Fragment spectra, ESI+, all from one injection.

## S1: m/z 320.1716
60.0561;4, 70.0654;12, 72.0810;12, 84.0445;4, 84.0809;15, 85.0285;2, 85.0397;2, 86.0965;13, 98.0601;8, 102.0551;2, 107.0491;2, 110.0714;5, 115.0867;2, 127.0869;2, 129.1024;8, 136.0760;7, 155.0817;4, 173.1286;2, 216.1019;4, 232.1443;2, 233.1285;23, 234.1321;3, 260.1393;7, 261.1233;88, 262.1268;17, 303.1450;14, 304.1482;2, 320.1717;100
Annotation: Tentatively N=C(N)NCCCC1NC(=O)C(Cc2ccc(O)cc2)NC1=O or a related isomer (C15H21N5O3, [M+H]+). Estimated probability 0.63. Retention 25 s.
Peaks:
70.0654 C4H8N+
72.0810 C4H10N+
84.0445 C4H6NO+
84.0809 C5H10N+
86.0965 C5H12N+
98.0601 C5H8NO+
110.0714 C5H8N3+
129.1024 C6H13N2O+
136.0760 C8H10NO+
155.0817 C7H11N2O2+
216.1019 C13H14NO2+
233.1285 C13H17N2O2+ loss of C2H5N3O
260.1393 C14H18N3O2+ loss of CH4N2O
261.1233 C14H17N2O3+ loss of CH5N3
303.1450 C15H19N4O3+ loss of NH3
320.1717 C15H22N5O3+ (precursor)
Chance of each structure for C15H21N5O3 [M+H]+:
N=C(N)NCCCC1NC(=O)C(Cc2ccc(O)cc2)NC1=O: 63%
not listed: 37%

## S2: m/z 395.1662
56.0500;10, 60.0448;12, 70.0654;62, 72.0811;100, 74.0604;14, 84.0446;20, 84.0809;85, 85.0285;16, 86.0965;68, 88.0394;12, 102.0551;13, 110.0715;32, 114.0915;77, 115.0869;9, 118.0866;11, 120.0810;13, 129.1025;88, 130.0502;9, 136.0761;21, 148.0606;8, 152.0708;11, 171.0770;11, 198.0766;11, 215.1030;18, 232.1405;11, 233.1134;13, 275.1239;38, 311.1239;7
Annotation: Best ion formula, uncertain: C15H27N2O10+. Estimated probability 0.69. Retention 26 s.
Peaks:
56.0500 C3H6N+
60.0448 C2H6NO+
70.0654 C4H8N+
72.0811 C4H10N+
74.0604 C3H8NO+
84.0446 C4H6NO+
84.0809 C5H10N+
85.0285 C4H5O2+
86.0965 C5H12N+
88.0394 C3H6NO2+
102.0551 C4H8NO2+
114.0915 C6H12NO+
115.0869 C5H11N2O+
118.0866 C5H12NO2+
120.0810 C8H10N+
129.1025 C6H13N2O+
130.0502 C5H8NO3+
136.0761 C8H10NO+
148.0606 C5H10NO4+
152.0708 C8H10NO2+
171.0770 C7H11N2O3+
198.0766 C9H12NO4+
215.1030 C9H15N2O4+
233.1134 C9H17N2O5+
275.1239 C11H19N2O6+
311.1239 C14H19N2O6+ loss of CH8O4
Chance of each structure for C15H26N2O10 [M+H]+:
CC(C)C(NCC1(O)OCC(O)C(O)C1O)C(=O)NC(CC(=O)O)C(=O)O: 20%
CC(C)C(NC(=O)C(N)CC(=O)OC1OC(CO)C(O)C(O)C1O)C(=O)O (in silico): 4%
not listed: 76%

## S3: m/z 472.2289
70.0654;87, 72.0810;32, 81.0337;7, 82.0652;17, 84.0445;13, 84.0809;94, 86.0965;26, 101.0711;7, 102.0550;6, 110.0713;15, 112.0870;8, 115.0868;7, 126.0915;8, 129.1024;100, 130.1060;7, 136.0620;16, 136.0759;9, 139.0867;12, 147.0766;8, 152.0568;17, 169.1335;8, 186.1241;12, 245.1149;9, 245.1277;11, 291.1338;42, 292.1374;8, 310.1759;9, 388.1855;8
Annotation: Small ions: 147.0766 C5H11N2O3+, 139.0867 C7H11N2O+, 136.0759 C8H10NO+, 136.0620 C5H6N5+, 129.1024 C6H13N2O+, 126.0915 C7H12NO+, 115.0868 C5H11N2O+, 112.0870 C5H10N3+, 110.0713 C5H8N3+, 102.0550 C4H8NO2+, 101.0711 C4H9N2O+, 86.0965 C5H12N+, 84.0809 C5H10N+, 84.0445 C4H6NO+, 82.0652 C5H8N+, 81.0337 C5H5O+, 72.0810 C4H10N+, 70.0654 C4H8N+. Commonly read as 136.0620 (protonated adenine), 86.0965 (leucine or isoleucine immonium), 84.0809 (lysine or pipecolate immonium), though other structures fit. No confident formula. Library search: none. Retention 27 s.

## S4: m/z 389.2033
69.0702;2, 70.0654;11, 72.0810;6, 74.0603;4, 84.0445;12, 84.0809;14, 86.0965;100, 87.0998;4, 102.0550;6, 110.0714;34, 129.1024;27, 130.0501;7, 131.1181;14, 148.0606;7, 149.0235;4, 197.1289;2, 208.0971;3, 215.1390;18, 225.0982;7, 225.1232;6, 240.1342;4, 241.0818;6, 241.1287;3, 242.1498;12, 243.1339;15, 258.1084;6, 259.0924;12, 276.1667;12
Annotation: Tentatively Leu-Gln-Glu, CC(C)CC(N)C(=O)NC(CCC(N)=O)C(=O)NC(CCC(=O)O)C(=O)O or a related isomer (C16H28N4O7, [M+H]+). Estimated probability 0.51. Retention 28 s.
Peaks:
70.0654 C4H8N+
72.0810 C4H10N+
74.0603 C3H8NO+
84.0445 C4H6NO+
84.0809 C5H10N+
86.0965 C5H12N+
102.0550 C4H8NO2+
110.0714 C5H8N3+
129.1024 C6H13N2O+
130.0501 C5H8NO3+
131.1181 C6H15N2O+
148.0606 C5H10NO4+
149.0235 C8H5O3+
215.1390 C10H19N2O3+
225.1232 C11H17N2O3+
240.1342 C11H18N3O3+
241.0818 C10H13N2O5+
242.1498 C11H20N3O3+
243.1339 C11H19N2O4+
258.1084 C10H16N3O5+
259.0924 C10H15N2O6+
Chance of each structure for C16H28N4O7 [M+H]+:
Ile-Gln-Glu, CCC(C)C(N)C(=O)NC(CCC(N)=O)C(=O)NC(CCC(=O)O)C(=O)O: 6%
Leu-Gln-Glu, CC(C)CC(N)C(=O)NC(CCC(N)=O)C(=O)NC(CCC(=O)O)C(=O)O: 4%
Ile-Glu-Gln, CCC(C)C(N)C(=O)NC(CCC(=O)O)C(=O)NC(CCC(N)=O)C(=O)O: 3%
not listed: 87%

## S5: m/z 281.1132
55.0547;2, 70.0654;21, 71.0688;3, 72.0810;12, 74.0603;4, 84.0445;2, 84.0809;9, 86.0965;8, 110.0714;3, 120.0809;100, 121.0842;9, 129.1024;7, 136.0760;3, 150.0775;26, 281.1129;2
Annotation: Likely H-phe-asp-oh, NC(Cc1ccccc1)C(=O)NC(CC(=O)O)C(=O)O or a close isomer (C13H16N2O5, [M+H]+). Class: Carboxylic acids and derivatives. Estimated probability 0.72. Retention 30 s.
Peaks:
70.0654 C4H8N+
72.0810 C4H10N+
84.0809 C5H10N+
86.0965 C5H12N+
120.0809 C8H10N+
129.1024 C6H13N2O+
281.1129 C13H17N2O5+ (precursor)
Chance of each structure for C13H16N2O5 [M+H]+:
H-phe-asp-oh, NC(Cc1ccccc1)C(=O)NC(CC(=O)O)C(=O)O: 72%
not listed: 28%

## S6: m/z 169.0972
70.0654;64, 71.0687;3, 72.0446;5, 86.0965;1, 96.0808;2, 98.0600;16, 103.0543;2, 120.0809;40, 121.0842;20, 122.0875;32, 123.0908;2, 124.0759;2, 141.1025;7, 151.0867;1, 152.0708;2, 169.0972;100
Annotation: C8H13N2O2+; most likely C8H12N2O2 as [M+H]+. No structure assigned. Retention 30 s.

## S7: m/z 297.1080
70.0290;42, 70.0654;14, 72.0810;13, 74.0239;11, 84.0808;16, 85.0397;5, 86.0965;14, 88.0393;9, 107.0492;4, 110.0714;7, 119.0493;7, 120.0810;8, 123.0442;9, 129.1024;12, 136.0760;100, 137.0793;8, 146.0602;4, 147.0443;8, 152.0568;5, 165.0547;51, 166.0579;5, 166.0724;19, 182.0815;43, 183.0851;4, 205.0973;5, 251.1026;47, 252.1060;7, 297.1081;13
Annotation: Tentatively NC(CC(=O)NC(Cc1ccc(O)cc1)C(=O)O)C(=O)O (C13H16N2O6, [M+H]+). Estimated probability 0.61. Retention 30 s.
Peaks:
70.0290 C3H4NO+
70.0654 C4H8N+
72.0810 C4H10N+
74.0239 C2H4NO2+
84.0808 C5H10N+
85.0397 C3H5N2O+
86.0965 C5H12N+
88.0393 C3H6NO2+
107.0492 C7H7O+
119.0493 C8H7O+
120.0810 C8H10N+
123.0442 C7H7O2+
129.1024 C6H13N2O+
136.0760 C8H10NO+
146.0602 C9H8NO+
147.0443 C9H7O2+
165.0547 C9H9O3+
182.0815 C9H12NO3+
205.0973 C11H13N2O2+ loss of C2H4O4
251.1026 C12H15N2O4+ loss of CH2O2
297.1081 C13H17N2O6+ (precursor)
Chance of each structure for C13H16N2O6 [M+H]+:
NC(CC(=O)NC(Cc1ccc(O)cc1)C(=O)O)C(=O)O: 61%
Aspartyltyrosine, NC(CC(=O)O)C(=O)NC(Cc1ccc(O)cc1)C(=O)O: 9%
not listed: 30%

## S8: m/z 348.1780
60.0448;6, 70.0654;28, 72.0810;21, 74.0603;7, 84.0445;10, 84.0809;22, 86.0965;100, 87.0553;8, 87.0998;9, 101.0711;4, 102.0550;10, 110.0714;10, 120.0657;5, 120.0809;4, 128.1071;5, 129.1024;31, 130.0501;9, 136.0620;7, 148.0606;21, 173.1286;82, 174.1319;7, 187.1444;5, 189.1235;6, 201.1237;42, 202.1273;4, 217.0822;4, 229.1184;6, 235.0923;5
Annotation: C14H26N3O7+; most likely C14H25N3O7 as [M+H]+. No structure assigned. A better scan would help confirm this. Estimated probability 0.89. Retention 31 s.
Peaks:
60.0448 C2H6NO+
70.0654 C4H8N+
72.0810 C4H10N+
74.0603 C3H8NO+
84.0445 C4H6NO+
84.0809 C5H10N+
86.0965 C5H12N+
87.0553 C3H7N2O+
102.0550 C4H8NO2+
110.0714 C5H8N3+
120.0657 C4H10NO3+
128.1071 C7H14NO+
129.1024 C6H13N2O+
130.0501 C5H8NO3+
148.0606 C5H10NO4+
173.1286 C8H17N2O2+
187.1444 C9H19N2O2+
189.1235 C8H17N2O3+
201.1237 C9H17N2O3+
217.0822 C8H13N2O5+
229.1184 C10H17N2O4+
235.0923 C8H15N2O6+
Chance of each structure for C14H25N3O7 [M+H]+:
Leu-Ser-Glu, CC(C)CC(N)C(=O)NC(CO)C(=O)NC(CCC(=O)O)C(=O)O: 12%
not listed: 88%

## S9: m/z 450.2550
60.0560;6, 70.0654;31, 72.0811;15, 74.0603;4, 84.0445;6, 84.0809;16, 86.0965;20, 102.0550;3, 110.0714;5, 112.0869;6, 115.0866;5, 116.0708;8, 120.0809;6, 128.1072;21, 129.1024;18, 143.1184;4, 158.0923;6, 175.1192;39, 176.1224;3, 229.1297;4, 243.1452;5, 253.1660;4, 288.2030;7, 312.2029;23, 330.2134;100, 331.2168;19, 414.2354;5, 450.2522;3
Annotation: C18H36N5O8+; most likely C18H35N5O8 as [M+H]+. No structure assigned. Estimated probability 0.77. Retention 31 s.
Peaks:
70.0654 C4H8N+
72.0811 C4H10N+
84.0445 C4H6NO+
84.0809 C5H10N+
86.0965 C5H12N+
110.0714 C5H8N3+
112.0869 C5H10N3+
115.0866 C5H11N2O+
116.0708 C5H10NO2+
120.0809 C8H10N+
128.1072 C7H14NO+
129.1024 C6H13N2O+
158.0923 C6H12N3O2+
175.1192 C6H15N4O2+
243.1452 C10H19N4O3+
288.2030 C12H26N5O3+
330.2134 C14H28N5O4+
414.2354 C18H32N5O6+ loss of 2 H2O
450.2522 C18H36N5O8+ (precursor)

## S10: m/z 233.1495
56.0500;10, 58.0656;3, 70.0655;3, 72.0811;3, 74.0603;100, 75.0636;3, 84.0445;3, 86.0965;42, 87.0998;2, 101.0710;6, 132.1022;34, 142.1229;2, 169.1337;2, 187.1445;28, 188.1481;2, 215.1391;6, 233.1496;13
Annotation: C10H21N2O4+; most likely C10H20N2O4 as [M+H]+. No structure assigned. Class: Carboxylic acids and derivatives. Estimated probability 0.98. Retention 32 s.
Peaks:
56.0500 C3H6N+
74.0603 C3H8NO+
86.0965 C5H12N+
101.0710 C4H9N2O+
132.1022 C6H14NO2+
187.1445 C9H19N2O2+ loss of CH2O2
215.1391 C10H19N2O3+ loss of H2O
233.1496 C10H21N2O4+ (precursor)
Chance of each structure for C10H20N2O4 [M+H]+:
Threonylleucine, CC(C)CC(NC(=O)C(N)C(C)O)C(=O)O: 30%
Thr-Ile, CCC(C)C(NC(=O)C(N)C(C)O)C(=O)O: 10%
not listed: 60%

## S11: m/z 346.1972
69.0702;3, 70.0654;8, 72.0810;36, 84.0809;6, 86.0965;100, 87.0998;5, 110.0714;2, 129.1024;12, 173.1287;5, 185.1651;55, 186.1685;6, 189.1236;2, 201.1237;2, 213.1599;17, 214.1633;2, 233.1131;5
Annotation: C15H28N3O6+; most likely C15H27N3O6 as [M+H]+. No structure assigned. Class: Polypeptides. Estimated probability 0.98. Retention 33 s.
Peaks:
70.0654 C4H8N+
72.0810 C4H10N+
84.0809 C5H10N+
86.0965 C5H12N+
129.1024 C6H13N2O+
173.1287 C8H17N2O2+
185.1651 C10H21N2O+
213.1599 C11H21N2O2+
233.1131 C9H17N2O5+
Chance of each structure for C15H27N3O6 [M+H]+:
Val-Leu-Asp, CC(C)CC(NC(=O)C(N)C(C)C)C(=O)NC(CC(=O)O)C(=O)O: 11%
Val-Ile-Asp, CCC(C)C(NC(=O)C(N)C(C)C)C(=O)NC(CC(=O)O)C(=O)O: 5%
Leu-Val-Asp, CC(C)CC(N)C(=O)NC(C(=O)NC(CC(=O)O)C(=O)O)C(C)C: 3%
not listed: 81%

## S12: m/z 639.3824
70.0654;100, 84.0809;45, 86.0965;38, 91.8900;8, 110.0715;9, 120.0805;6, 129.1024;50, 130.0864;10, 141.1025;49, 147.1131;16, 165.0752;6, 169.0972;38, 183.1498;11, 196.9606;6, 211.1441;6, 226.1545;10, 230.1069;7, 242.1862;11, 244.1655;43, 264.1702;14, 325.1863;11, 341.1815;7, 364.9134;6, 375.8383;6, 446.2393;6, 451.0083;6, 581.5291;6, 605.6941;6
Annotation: Tentatively CC(C)CC(NC(=O)C1CCCN1C(=O)C(C)N)C(=O)NC(CC(N)=O)C(=O)N1CCCC1C(=O)NC(CCCCN)C(=O)O or a related isomer (C29H50N8O8, [M+H]+). Class: Peptidomimetics. Estimated probability 0.52. Retention 34 s.
Peaks:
70.0654 C4H8N+
84.0809 C5H10N+
86.0965 C5H12N+
110.0715 C5H8N3+
120.0805 C8H10N+
129.1024 C6H13N2O+
130.0864 C6H12NO2+
141.1025 C7H13N2O+
147.1131 C6H15N2O2+
165.0752 C6H13O5+
169.0972 C8H13N2O2+
183.1498 C10H19N2O+
211.1441 C11H19N2O2+
226.1545 C11H20N3O2+
242.1862 C12H24N3O2+
244.1655 C11H22N3O3+
264.1702 C14H22N3O2+
341.1815 C15H25N4O5+
446.2393 C22H32N5O5+
Chance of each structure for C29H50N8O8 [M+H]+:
CC(C)CC(NC(=O)C1CCCN1C(=O)C(C)N)C(=O)NC(CC(N)=O)C(=O)N1CCCC1C(=O)NC(CCCCN)C(=O)O: 35%
not listed: 65%

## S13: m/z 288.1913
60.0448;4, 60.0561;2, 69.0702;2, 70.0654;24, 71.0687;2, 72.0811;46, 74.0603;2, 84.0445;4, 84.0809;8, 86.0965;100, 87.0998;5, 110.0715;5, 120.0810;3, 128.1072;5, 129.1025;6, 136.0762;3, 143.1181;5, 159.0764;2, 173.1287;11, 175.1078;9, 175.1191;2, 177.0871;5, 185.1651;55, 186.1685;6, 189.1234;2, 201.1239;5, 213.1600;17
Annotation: Tentatively Ile-Val-Gly, CCC(C)C(N)C(=O)NC(C(=O)NCC(=O)O)C(C)C or a related isomer (C13H25N3O4, [M+H]+). Class: Polypeptides. Estimated probability 0.51. Retention 36 s.
Peaks:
60.0448 C2H6NO+
70.0654 C4H8N+
72.0811 C4H10N+
84.0809 C5H10N+
86.0965 C5H12N+
110.0715 C5H8N3+
128.1072 C7H14NO+
129.1025 C6H13N2O+
143.1181 C7H15N2O+
173.1287 C8H17N2O2+
175.1078 C7H15N2O3+
177.0871 C6H13N2O4+
185.1651 C10H21N2O+
201.1239 C9H17N2O3+ loss of C4H9NO
213.1600 C11H21N2O2+ loss of C2H5NO2
Chance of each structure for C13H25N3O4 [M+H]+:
Ile-Val-Gly, CCC(C)C(N)C(=O)NC(C(=O)NCC(=O)O)C(C)C: 43%
Val-Ile-Gly, CCC(C)C(NC(=O)C(N)C(C)C)C(=O)NCC(=O)O: 4%
not listed: 53%

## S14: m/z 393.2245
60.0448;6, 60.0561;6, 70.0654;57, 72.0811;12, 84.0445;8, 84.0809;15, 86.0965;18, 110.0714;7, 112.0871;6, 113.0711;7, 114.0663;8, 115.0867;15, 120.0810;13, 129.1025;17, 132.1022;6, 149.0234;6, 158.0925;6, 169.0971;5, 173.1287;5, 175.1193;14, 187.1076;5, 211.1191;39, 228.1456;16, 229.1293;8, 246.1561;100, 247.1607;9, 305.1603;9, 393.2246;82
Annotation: Tentatively Ala-Arg-Phe, CC(N)C(=O)NC(CCCN=C(N)N)C(=O)NC(Cc1ccccc1)C(=O)O or a related isomer (C18H28N6O4, [M+H]+). Class: Polypeptides. Estimated probability 0.52. Retention 37 s.
Peaks:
60.0448 C2H6NO+
70.0654 C4H8N+
72.0811 C4H10N+
84.0445 C4H6NO+
84.0809 C5H10N+
86.0965 C5H12N+
110.0714 C5H8N3+
112.0871 C5H10N3+
113.0711 C5H9N2O+
114.0663 C4H8N3O+
115.0867 C5H11N2O+
120.0810 C8H10N+
129.1025 C6H13N2O+
132.1022 C6H14NO2+
149.0234 C8H5O3+
158.0925 C6H12N3O2+
169.0971 C8H13N2O2+
173.1287 C8H17N2O2+
175.1193 C6H15N4O2+
187.1076 C8H15N2O3+
211.1191 C9H15N4O2+
228.1456 C9H18N5O2+
229.1293 C9H17N4O3+
246.1561 C9H20N5O3+
305.1603 C15H21N4O3+ loss of C3H8N2O
393.2246 C18H29N6O4+ (precursor)
Chance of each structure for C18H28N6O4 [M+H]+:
Ala-Arg-Phe, CC(N)C(=O)NC(CCCN=C(N)N)C(=O)NC(Cc1ccccc1)C(=O)O: 18%
Phe-Ala-Arg, CC(NC(=O)C(N)Cc1ccccc1)C(=O)NC(CCCNC(=N)N)C(=O)O: 12%
not listed: 70%

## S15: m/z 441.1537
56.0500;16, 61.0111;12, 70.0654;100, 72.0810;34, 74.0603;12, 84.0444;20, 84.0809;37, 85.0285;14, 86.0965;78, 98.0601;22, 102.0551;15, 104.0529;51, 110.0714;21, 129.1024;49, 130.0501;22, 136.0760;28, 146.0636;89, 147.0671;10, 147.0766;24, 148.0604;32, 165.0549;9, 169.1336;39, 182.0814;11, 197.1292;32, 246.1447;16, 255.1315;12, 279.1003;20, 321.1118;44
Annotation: Neutral losses: C6H10O5 to 279.1003. Small ions: 147.0766 C5H11N2O3+, 136.0760 C8H10NO+, 130.0501 C5H8NO3+, 129.1024 C6H13N2O+, 110.0714 C5H8N3+, 102.0551 C4H8NO2+, 86.0965 C5H12N+, 85.0285 C4H5O2+, 84.0809 C5H10N+, 84.0444 C4H6NO+, 74.0603 C3H8NO+, 72.0810 C4H10N+, 70.0654 C4H8N+, 56.0500 C3H6N+. Commonly read as 136.0760 (tyrosine immonium), 110.0714 (histidine immonium), 86.0965 (leucine or isoleucine immonium), though other structures fit. Candidate ion formulas, none certain: C16H29N2O10S+ 0.12. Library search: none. Retention 37 s.

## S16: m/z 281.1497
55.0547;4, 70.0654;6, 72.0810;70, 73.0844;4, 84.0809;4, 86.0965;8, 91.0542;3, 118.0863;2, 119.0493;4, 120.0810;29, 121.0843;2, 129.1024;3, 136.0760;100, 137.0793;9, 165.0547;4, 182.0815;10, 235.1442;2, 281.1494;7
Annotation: Tentatively Val-Tyr, CC(C)C(N)C(=O)NC(Cc1ccc(O)cc1)C(=O)O or a related isomer (C14H20N2O4, [M+H]+). Class: Carboxylic acids and derivatives. Estimated probability 0.69. Retention 38 s.
Peaks:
55.0547 C4H7+
70.0654 C4H8N+
72.0810 C4H10N+
84.0809 C5H10N+
86.0965 C5H12N+
119.0493 C8H7O+
120.0810 C8H10N+
136.0760 C8H10NO+
165.0547 C9H9O3+
182.0815 C9H12NO3+ loss of C5H9NO
281.1494 C14H21N2O4+ (precursor)
Chance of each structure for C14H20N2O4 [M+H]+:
Val-Tyr, CC(C)C(N)C(=O)NC(Cc1ccc(O)cc1)C(=O)O: 22%
Tyrosyl-Valine, CC(C)C(NC(=O)C(N)Cc1ccc(O)cc1)C(=O)O: 5%
not listed: 73%

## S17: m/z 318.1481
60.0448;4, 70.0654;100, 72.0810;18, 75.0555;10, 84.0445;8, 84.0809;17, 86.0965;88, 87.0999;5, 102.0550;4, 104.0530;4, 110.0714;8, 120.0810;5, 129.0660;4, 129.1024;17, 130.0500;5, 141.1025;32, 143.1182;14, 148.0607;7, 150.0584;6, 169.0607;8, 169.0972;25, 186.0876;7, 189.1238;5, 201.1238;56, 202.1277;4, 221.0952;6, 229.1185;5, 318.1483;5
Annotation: Tentatively Pro-Ala-Met, CSCCC(NC(=O)C(C)NC(=O)C1CCCN1)C(=O)O or a related isomer (C13H23N3O4S, [M+H]+). Class: Carboxylic acids and derivatives. Estimated probability 0.53. Retention 38 s.
Peaks:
70.0654 C4H8N+
72.0810 C4H10N+
75.0555 C2H7N2O+
84.0445 C4H6NO+
84.0809 C5H10N+
86.0965 C5H12N+
102.0550 C4H8NO2+
104.0530 C4H10NS+
110.0714 C5H8N3+
120.0810 C8H10N+
129.0660 C5H9N2O2+
129.1024 C6H13N2O+
130.0500 C5H8NO3+
141.1025 C7H13N2O+
143.1182 C7H15N2O+
148.0607 C5H10NO4+
150.0584 C5H12NO2S+
169.0607 C7H9N2O3+
169.0972 C8H13N2O2+
186.0876 C7H12N3O3+
189.1238 C8H17N2O3+
201.1238 C9H17N2O3+
221.0952 C8H17N2O3S+ loss of C5H7NO
229.1185 C10H17N2O4+ loss of C3H7NS
318.1483 C13H24N3O4S+ (precursor)
Chance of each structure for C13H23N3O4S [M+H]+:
Pro-Ala-Met, CSCCC(NC(=O)C(C)NC(=O)C1CCCN1)C(=O)O: 53%
not listed: 47%

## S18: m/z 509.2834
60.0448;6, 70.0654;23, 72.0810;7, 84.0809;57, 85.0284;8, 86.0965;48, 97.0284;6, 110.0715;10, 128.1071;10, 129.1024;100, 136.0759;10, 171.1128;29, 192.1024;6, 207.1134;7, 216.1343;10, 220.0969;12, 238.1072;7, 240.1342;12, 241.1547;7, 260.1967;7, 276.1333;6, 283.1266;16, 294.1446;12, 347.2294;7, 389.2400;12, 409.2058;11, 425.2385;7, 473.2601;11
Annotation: Small ions: 136.0759 C8H10NO+, 129.1024 C6H13N2O+, 128.1071 C7H14NO+, 110.0715 C5H8N3+, 86.0965 C5H12N+, 85.0284 C4H5O2+, 84.0809 C5H10N+, 72.0810 C4H10N+, 70.0654 C4H8N+, 60.0448 C2H6NO+. Commonly read as 86.0965 (leucine or isoleucine immonium), 84.0809 (lysine or pipecolate immonium), 70.0654 (proline immonium), though other structures fit. No confident formula. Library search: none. Retention 42 s.

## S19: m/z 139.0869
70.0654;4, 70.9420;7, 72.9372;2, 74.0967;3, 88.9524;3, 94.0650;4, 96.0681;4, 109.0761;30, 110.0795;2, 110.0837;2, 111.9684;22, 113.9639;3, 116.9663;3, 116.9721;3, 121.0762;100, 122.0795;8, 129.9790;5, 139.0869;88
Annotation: C7H11N2O+; most likely C7H10N2O as [M+H]+. No structure assigned. Estimated probability 0.86. Retention 42 s.
Peaks:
70.0654 C4H8N+ loss of C3H3NO
94.0650 C6H8N+ loss of CH3NO
109.0761 C6H9N2+ loss of CH2O
121.0762 C7H9N2+ loss of H2O
139.0869 C7H11N2O+ (precursor)
Chance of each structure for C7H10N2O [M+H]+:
3-(2-methyl-1H-imidazol-5-yl)prop-2-en-1-ol, Cc1ncc(C=CCO)[nH]1: 8%
3-(5-methyl-1H-imidazol-4-yl)prop-2-en-1-ol, Cc1[nH]cnc1C=CCO: 7%
not listed: 85%

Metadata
Source: Campylobacter jejuni
Acquired on: Q Exactive
Preparation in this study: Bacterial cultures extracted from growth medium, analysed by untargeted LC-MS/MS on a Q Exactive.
Material: bacterial culture
Strain: G000509875 | Campylobacter jejuni AS-84-79
Time: 72 h
Treatment: bile acids added
Title: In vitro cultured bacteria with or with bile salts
